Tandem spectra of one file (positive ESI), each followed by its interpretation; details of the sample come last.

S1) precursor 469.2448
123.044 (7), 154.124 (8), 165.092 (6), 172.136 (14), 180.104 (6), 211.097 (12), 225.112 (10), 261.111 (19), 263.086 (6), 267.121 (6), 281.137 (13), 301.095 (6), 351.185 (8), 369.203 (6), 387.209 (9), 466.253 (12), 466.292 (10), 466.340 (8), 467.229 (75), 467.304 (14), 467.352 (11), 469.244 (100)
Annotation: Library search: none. No formula scored well. By mass alone: 154.124 C9H16NO+. Retention 5.0 min.

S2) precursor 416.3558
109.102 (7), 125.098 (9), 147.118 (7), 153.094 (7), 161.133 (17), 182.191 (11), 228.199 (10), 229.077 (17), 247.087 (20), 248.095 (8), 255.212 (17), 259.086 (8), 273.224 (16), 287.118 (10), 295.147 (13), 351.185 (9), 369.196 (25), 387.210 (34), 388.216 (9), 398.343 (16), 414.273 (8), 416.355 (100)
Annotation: Composition C27H46NO2+; not identified further. This scan alone may not settle the call. Retention 5.0 min.

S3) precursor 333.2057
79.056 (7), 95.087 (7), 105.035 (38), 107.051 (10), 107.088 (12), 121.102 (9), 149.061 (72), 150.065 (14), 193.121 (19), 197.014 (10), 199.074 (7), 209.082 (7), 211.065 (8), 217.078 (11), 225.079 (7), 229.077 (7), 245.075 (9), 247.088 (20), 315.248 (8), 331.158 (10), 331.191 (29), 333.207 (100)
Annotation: Tentative composition C20H29O4+. Retention 5.0 min.
Annotated peaks: 79.056: C6H7+; 95.087: C7H11+; 105.035: C7H5O+; 107.051: C7H7O+; 121.102: C9H13+; 149.061: C9H9O2+; 193.121: C12H17O2+; 209.082: C11H13O4+; 333.207: precursor

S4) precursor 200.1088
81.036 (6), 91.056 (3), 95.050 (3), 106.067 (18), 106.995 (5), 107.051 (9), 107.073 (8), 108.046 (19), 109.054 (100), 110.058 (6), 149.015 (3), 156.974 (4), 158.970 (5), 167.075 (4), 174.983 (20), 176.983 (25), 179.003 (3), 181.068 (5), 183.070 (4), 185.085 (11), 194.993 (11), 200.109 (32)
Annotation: C13H14NO+; most likely C13H13NO as [M+H]+. No structure assigned. Likely class: Benzene and substituted derivatives. Retention 5.1 min.
Annotated peaks: 106.067: C7H8N+ loss of C6H6O; 107.051: C7H7O+ loss of C6H7N; 108.046: C6H6NO+ loss of C7H8; 200.109: precursor

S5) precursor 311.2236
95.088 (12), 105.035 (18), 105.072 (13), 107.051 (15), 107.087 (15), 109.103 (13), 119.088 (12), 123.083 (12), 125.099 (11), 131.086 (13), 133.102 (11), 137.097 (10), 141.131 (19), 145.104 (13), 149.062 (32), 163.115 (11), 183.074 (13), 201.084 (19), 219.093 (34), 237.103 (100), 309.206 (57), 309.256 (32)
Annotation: Composition C18H31O4+; not identified further. This scan alone may not settle the call. Much of the strong signal is not assigned to this ion. Retention 5.1 min.

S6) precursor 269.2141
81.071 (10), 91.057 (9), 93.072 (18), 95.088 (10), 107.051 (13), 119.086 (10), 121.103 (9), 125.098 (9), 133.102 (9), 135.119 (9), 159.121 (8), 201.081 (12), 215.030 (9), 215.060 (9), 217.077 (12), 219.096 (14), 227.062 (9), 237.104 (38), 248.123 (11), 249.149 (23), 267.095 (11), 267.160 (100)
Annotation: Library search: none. No formula scored well. By mass alone: 125.098 C8H13O+, 121.103 C9H13+, 81.071 C6H9+. Retention 5.1 min.

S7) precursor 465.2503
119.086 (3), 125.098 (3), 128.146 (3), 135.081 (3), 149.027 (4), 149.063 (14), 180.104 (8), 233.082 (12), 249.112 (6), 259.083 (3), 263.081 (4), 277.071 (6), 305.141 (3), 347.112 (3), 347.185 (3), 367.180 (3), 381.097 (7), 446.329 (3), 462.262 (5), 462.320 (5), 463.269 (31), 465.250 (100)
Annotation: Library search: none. No formula scored well. Retention 5.1 min.

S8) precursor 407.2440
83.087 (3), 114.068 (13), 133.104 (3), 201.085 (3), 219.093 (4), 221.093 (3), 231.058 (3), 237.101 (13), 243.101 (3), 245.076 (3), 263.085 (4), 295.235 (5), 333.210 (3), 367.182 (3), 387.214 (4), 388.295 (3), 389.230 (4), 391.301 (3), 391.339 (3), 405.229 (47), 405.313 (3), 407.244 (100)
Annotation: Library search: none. No formula scored well. By mass alone: 83.087 C6H11+. Retention 5.1 min.

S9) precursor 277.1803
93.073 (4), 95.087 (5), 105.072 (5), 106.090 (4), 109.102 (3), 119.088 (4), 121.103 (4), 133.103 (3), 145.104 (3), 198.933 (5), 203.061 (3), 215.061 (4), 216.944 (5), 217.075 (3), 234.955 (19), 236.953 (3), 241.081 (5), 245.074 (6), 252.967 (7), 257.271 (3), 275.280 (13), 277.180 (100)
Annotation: Tentative composition C17H25O3+. This scan alone may not settle the call. Retention 5.2 min.

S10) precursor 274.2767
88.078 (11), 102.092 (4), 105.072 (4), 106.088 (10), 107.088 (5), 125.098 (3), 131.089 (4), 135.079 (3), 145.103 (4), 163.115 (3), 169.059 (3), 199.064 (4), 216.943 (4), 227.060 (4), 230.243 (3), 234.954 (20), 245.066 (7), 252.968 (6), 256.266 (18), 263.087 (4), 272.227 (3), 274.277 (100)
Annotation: Composition C16H36NO2+; not identified further. This scan alone may not settle the call. Retention 5.3 min.

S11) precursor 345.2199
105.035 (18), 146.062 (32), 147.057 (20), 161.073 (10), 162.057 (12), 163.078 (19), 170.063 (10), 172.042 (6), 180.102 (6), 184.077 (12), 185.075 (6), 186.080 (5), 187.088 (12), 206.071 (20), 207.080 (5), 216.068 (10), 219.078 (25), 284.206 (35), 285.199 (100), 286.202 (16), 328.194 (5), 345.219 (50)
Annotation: C20H29N2O3+; most likely C20H28N2O3 as [M+H]+. No structure assigned. Retention 5.3 min.
Annotated peaks: 105.035: C7H5O+; 146.062: C9H8NO+; 147.057: C8H7N2O+; 161.073: C9H9N2O+; 162.057: C9H8NO2+; 180.102: C10H14NO2+; 184.077: C12H10NO+; 187.088: C11H11N2O+; 216.068: C12H10NO3+; 219.078: C11H11N2O3+; 285.199: C18H25N2O+ loss of C2H4O2; 328.194: C20H26NO3+ loss of NH3; 345.219: precursor

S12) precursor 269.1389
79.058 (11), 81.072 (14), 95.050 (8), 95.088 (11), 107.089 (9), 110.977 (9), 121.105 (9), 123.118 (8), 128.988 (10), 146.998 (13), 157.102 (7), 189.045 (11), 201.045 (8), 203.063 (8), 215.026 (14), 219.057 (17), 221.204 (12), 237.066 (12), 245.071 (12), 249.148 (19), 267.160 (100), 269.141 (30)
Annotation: Tentative composition C14H21O5+. This scan alone may not settle the call. Much of the strong signal is not assigned to this ion. Retention 5.4 min.

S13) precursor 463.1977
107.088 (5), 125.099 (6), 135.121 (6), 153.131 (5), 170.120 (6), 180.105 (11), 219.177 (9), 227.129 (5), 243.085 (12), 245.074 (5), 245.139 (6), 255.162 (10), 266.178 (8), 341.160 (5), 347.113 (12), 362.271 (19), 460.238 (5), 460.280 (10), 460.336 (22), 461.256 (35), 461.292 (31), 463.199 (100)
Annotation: Tentative composition C22H32NaO9+. This scan alone may not settle the call. Retention 5.4 min.

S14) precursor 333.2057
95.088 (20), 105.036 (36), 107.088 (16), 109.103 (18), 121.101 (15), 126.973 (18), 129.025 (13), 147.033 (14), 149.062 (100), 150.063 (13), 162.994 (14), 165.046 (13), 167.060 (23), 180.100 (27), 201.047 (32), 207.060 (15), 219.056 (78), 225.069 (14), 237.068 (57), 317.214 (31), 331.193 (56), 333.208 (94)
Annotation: Reads as calcium adduct ion (CaC14H33N2O4+). Retention 5.4 min.

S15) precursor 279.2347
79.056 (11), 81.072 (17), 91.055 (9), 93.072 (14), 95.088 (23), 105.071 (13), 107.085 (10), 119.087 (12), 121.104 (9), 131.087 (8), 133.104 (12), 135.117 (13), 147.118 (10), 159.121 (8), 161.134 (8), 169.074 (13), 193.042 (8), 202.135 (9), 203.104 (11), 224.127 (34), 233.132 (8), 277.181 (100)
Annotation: Composition C18H31O2+; not identified further. This scan alone may not settle the call. Much of the strong signal is not assigned to this ion. Retention 5.4 min.

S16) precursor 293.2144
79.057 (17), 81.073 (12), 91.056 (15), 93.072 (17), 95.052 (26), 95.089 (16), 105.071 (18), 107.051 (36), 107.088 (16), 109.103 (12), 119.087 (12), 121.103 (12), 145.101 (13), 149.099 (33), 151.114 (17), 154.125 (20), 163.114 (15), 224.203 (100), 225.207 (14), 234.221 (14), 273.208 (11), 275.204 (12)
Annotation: Composition C18H29O3+; not identified further. This scan alone may not settle the call. Much of the strong signal is not assigned to this ion. Retention 5.4 min.

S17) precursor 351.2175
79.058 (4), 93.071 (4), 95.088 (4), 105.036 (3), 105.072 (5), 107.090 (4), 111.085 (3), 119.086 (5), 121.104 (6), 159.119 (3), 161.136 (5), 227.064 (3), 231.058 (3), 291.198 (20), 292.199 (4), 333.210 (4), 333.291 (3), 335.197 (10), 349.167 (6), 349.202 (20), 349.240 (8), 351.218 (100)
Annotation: Composition C20H31O5+; not identified further. This scan alone may not settle the call. Retention 5.5 min.

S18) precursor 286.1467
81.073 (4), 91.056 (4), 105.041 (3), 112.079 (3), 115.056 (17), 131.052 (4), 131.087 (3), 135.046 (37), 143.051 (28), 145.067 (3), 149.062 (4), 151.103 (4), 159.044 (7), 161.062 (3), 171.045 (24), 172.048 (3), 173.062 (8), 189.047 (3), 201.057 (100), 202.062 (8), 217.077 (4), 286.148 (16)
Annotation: Tentative composition C17H20NO3+. Likely class: Benzodioxoles. This scan alone may not settle the call. Retention 5.5 min.
Annotated peaks: 91.056: C7H7+; 115.056: C9H7+; 135.046: C8H7O2+; 143.051: C10H7O+; 159.044: C10H7O2+; 171.045: C11H7O2+

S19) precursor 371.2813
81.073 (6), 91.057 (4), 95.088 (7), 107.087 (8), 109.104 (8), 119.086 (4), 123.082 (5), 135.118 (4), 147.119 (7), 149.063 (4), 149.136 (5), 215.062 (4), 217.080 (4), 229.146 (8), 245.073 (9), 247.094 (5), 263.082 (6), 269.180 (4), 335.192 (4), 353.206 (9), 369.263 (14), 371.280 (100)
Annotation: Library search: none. No formula scored well. By mass alone: 135.118 C10H15+, 123.082 C8H11O+, 107.087 C8H11+. Retention 5.5 min.

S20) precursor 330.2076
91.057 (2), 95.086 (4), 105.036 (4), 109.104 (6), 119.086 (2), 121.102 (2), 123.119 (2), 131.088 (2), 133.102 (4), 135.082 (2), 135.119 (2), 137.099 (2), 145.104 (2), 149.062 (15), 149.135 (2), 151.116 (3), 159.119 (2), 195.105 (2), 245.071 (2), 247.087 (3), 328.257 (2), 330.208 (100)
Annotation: Composition C20H28NO3+; not identified further. This scan alone may not settle the call. Retention 5.5 min.

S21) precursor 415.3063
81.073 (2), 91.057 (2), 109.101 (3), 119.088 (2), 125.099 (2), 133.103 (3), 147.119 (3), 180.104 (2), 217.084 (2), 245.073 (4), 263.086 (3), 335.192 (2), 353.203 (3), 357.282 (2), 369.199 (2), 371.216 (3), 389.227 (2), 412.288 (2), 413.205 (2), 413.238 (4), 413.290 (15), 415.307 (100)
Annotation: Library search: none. No formula scored well. Retention 5.6 min.

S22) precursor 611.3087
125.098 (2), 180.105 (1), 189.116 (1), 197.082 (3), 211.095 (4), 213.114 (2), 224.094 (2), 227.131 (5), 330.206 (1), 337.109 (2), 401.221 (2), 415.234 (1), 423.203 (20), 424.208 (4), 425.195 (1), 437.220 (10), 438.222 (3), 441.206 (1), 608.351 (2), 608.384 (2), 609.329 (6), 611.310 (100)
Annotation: Tentative composition C29H48NaO12+. Retention 5.6 min.
Annotated peaks: 125.098: C8H13O+; 197.082: C10H13O4+; 213.114: C11H17O4+; 337.109: C11H22NaO10+; 401.221: C20H33O8+; 441.206: C20H34NaO9+; 611.310: precursor

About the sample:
Sample origin: Homo sapiens
Instrument: impact
This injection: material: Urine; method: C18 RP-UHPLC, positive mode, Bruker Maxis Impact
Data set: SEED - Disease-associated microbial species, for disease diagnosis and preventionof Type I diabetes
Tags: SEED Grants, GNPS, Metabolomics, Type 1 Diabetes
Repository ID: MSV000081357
